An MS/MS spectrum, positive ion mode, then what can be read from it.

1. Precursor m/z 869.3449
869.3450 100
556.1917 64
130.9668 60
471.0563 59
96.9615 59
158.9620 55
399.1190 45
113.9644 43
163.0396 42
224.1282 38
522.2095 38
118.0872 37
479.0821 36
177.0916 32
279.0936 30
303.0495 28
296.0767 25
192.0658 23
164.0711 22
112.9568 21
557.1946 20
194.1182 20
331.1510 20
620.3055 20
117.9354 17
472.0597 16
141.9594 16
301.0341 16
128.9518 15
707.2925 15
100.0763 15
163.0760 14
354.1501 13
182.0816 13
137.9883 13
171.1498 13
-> Neutral losses: C6H10O5 to 707.2925. Small ions: 118.0872 C5H12NO2+.
